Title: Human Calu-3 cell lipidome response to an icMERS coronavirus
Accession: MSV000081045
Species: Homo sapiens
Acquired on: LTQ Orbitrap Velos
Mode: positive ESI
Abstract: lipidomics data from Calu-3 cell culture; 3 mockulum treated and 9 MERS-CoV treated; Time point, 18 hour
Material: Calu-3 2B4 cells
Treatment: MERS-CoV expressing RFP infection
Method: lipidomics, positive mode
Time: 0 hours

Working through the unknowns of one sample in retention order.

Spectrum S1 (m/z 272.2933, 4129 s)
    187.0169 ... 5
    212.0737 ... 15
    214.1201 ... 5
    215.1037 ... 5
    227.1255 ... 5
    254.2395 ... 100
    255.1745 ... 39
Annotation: The ion is C17H38NO+. This scan alone may not settle the call. Some main peaks are unassigned, so the spectrum may be mixed.

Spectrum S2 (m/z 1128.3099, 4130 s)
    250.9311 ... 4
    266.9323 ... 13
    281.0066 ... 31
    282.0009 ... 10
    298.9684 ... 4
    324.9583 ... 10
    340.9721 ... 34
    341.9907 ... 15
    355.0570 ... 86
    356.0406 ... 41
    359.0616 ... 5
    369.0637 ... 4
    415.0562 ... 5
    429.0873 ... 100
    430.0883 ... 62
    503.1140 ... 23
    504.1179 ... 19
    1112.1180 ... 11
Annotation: Likely siloxane background ion. This scan alone may not settle the call.

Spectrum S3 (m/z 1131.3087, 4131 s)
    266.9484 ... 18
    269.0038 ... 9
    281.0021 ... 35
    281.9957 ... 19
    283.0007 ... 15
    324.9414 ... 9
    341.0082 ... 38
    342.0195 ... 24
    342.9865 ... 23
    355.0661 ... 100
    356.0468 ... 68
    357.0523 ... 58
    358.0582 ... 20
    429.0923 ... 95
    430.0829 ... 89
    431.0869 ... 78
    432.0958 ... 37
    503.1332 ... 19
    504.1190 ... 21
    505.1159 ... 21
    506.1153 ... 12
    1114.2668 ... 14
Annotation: Likely siloxane background ion. This scan alone may not settle the call.

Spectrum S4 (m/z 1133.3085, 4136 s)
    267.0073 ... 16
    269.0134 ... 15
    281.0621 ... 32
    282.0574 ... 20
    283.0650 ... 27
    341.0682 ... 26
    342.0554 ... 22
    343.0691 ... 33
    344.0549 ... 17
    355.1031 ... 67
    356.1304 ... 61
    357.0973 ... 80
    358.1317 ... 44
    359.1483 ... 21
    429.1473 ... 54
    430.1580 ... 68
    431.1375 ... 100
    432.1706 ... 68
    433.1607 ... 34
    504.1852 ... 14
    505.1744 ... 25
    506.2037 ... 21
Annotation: Likely siloxane background ion. This scan alone may not settle the call.

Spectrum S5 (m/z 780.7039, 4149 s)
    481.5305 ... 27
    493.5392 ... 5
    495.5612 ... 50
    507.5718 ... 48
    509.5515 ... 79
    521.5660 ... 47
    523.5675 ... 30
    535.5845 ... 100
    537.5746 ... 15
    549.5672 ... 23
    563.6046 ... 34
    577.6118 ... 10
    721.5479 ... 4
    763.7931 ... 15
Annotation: The ion is C48H94NO6+. This scan alone may not settle the call.

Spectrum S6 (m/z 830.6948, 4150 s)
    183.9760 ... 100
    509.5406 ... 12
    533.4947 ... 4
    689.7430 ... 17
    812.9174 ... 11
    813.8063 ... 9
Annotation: Tentative composition C48H97NO7P+. This scan alone may not settle the call.

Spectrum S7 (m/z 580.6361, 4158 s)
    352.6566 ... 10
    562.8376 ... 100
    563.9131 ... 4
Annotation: Tentative composition C39H82NO+.

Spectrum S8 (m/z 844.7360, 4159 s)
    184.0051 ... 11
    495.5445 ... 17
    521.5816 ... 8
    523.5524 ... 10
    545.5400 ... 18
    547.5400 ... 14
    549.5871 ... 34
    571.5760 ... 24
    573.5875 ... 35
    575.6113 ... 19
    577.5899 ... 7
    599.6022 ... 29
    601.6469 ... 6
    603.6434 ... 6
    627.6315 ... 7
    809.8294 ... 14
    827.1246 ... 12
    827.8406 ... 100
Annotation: Tentative composition C53H98NO6+.

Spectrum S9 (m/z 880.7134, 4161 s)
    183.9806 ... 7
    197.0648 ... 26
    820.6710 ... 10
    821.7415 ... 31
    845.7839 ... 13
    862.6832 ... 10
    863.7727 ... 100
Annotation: Tentative composition C52H99NO7P+. This scan alone may not settle the call. Some main peaks are unassigned, so the spectrum may be mixed.

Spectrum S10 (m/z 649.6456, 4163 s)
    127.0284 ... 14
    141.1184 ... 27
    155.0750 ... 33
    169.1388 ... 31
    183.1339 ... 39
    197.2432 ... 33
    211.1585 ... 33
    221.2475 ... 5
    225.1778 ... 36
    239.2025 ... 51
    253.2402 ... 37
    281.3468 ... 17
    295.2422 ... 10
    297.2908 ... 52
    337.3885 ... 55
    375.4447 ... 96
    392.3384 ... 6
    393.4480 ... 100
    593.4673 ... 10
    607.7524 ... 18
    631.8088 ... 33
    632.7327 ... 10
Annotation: Tentative composition C43H85O3+. This ion alone may not settle the call. Some main peaks are unassigned, so the spectrum may be mixed.

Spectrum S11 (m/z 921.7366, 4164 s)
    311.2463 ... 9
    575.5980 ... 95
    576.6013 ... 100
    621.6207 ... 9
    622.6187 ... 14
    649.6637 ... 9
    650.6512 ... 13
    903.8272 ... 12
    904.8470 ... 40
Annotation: Tentative composition C54H102N2O7P+. This ion alone may not settle the call.

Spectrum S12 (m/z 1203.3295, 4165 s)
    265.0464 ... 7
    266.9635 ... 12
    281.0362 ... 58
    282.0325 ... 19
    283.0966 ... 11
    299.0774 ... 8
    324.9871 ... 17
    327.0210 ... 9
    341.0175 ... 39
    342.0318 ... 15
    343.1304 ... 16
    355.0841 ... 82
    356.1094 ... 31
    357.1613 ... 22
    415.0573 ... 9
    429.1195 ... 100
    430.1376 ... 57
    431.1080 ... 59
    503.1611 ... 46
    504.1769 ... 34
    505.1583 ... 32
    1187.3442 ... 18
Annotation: Likely siloxane background ion. This scan alone may not settle the call.

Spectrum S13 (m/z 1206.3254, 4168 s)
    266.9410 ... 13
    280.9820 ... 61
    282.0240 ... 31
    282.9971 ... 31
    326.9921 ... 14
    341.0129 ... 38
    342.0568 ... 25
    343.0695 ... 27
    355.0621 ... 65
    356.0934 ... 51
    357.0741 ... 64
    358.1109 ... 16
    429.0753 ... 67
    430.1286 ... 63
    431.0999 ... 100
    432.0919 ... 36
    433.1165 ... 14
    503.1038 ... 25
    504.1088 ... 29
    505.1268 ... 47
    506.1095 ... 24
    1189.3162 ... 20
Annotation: Likely siloxane background ion. This scan alone may not settle the call.

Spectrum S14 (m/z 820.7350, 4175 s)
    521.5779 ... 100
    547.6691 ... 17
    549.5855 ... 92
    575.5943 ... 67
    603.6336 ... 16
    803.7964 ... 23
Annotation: The ion is C51H98NO6+. This scan alone may not settle the call.

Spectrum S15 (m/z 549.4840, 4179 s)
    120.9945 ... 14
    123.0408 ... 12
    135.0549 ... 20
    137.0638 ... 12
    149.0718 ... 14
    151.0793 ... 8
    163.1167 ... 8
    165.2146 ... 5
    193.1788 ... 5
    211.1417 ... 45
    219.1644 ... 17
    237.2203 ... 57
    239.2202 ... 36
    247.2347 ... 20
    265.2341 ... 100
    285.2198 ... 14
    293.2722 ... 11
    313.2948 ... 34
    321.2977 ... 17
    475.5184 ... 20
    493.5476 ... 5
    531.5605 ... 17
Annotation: The ion is C35H65O4+. This scan alone may not settle the call.

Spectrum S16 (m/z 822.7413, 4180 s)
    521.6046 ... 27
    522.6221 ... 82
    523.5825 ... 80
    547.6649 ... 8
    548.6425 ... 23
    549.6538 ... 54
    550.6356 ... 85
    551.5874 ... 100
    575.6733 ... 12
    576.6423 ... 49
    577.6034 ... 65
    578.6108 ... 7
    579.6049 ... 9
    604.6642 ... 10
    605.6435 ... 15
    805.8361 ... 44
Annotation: Tentative composition C51H98NO6+. The selected precursor is its M+2 isotope peak.

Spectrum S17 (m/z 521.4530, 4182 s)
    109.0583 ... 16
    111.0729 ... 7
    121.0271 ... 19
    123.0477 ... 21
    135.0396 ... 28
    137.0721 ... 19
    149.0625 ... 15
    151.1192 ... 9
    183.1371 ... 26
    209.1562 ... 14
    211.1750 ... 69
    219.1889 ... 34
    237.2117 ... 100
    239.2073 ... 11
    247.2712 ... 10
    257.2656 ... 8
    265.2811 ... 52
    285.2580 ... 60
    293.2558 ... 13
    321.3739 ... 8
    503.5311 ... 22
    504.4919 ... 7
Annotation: The ion is C33H61O4+. This scan alone may not settle the call.

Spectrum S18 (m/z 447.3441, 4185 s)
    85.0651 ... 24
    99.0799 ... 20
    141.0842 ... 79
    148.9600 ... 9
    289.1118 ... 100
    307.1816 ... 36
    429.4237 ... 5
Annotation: Tentative composition C28H47O4+. This scan alone may not settle the call. Some main peaks are unassigned, so the spectrum may be mixed.

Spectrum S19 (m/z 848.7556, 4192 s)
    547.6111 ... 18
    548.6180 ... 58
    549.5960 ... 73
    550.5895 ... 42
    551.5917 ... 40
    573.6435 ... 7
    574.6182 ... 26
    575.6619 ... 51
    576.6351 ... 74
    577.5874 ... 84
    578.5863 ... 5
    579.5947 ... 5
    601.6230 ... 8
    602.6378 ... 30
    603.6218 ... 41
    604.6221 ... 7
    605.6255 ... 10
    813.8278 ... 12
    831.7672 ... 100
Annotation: Tentative composition C53H100NO6+. The selected precursor is its M+2 isotope peak.

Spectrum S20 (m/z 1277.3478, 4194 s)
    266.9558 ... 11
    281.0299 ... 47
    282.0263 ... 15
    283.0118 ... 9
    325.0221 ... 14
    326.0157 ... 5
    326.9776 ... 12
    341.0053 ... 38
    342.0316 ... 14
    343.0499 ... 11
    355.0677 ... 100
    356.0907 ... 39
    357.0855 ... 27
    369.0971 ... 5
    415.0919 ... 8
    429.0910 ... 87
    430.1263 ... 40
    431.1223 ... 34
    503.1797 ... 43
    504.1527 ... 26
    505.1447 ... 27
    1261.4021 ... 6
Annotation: Likely siloxane background ion. This scan alone may not settle the call.

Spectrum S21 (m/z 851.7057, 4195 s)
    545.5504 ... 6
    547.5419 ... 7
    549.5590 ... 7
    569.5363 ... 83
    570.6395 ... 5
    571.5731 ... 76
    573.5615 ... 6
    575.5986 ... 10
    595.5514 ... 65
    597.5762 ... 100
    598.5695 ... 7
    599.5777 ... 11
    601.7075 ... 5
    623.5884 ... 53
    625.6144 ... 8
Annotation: Tentative composition C53H96NaO6+. This scan alone may not settle the call.

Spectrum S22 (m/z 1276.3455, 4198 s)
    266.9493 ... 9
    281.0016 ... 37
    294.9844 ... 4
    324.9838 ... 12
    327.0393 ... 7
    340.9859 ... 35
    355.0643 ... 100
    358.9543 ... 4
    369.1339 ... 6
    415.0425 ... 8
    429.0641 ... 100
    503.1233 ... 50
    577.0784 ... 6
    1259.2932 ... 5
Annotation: Likely siloxane background ion. This scan alone may not settle the call.
